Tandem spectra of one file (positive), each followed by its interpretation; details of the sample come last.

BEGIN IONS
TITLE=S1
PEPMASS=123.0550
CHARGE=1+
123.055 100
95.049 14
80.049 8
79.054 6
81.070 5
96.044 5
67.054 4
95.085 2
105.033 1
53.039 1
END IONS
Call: Mass differences fit HCN to 96.044, HNCO to 80.049. Composition C6H7N2O+; not identified further. RT = 2.7 min

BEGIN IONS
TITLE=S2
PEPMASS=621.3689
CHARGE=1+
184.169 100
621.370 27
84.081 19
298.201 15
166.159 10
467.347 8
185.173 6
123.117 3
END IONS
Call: Low-mass fragments fit 166.159 C11H20N+, 84.081 C5H10N+. Commonly read as 84.081 (lysine or pipecolate immonium), though other structures fit. Formula candidates: C28H53N4O11+, score 0.11. RT = 2.8 min

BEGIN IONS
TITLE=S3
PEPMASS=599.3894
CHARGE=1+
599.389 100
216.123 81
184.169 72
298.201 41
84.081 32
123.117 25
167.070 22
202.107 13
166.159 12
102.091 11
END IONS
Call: Best ion formula, uncertain: C31H55N2O9+. RT = 2.8 min

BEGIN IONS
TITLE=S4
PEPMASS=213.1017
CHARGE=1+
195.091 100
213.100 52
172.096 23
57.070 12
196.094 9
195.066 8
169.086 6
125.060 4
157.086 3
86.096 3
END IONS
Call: Mass differences fit H2O to 195.091. Low-mass fragments fit 57.070 C4H9+. Formula candidates: C13H13N2O+, score 0.90. The first would be C13H12N2O as [M+H]+. RT = 2.9 min

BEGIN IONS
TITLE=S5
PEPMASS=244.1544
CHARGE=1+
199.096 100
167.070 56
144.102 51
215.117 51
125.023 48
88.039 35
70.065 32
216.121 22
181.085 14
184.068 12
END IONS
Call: Mass differences fit C2H7N to 199.096. Fragments: 199.096 C10H15O4+, 167.070 C9H11O3+. Best ion formula, uncertain: C12H22NO4+. RT = 2.9 min

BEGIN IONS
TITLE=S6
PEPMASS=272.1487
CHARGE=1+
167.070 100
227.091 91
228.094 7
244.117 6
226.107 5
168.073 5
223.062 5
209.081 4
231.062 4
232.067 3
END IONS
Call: Mass differences fit C2H7N to 227.091. Fragment formulas: 244.117 C11H18NO5+, 227.091 C11H15O5+, 167.070 C9H11O3+. Best ion formula, uncertain: C13H22NO5+. RT = 2.9 min

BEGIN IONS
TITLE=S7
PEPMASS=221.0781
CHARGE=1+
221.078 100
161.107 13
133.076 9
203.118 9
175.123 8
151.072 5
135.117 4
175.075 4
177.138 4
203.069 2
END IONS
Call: Mass differences fit H2O to 203.069. Best ion formula, uncertain: C10H14NaO4+. A better scan would help confirm this. RT = 2.9 min

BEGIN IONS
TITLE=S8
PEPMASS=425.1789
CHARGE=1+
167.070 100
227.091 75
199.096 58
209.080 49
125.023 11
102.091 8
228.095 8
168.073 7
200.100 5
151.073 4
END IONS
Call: Peaks explained: 227.091 C11H15O5+, 167.070 C9H11O3+. Best ion formula, uncertain: C21H29O9+. RT = 2.9 min.
Candidates for C21H28O9 [M+H]+, with the chance of each: COc1cc(C(O)C(CO)Oc2c(OC)cc(CC(O)CO)cc2OC)ccc1O: 7%; COc1cc(CC(CO)Oc2c(OC)cc(C(O)C(O)CO)cc2OC)ccc1O: 4%; other: 89%

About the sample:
Species: Alternaria
Mass spectrometer: Q Exactive
Time: 3 weeks
Material: fungal culture extract
Method: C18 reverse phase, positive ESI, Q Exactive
Extract: ethyl acetate
Title: Chemical and Genetic Fungal Diversity
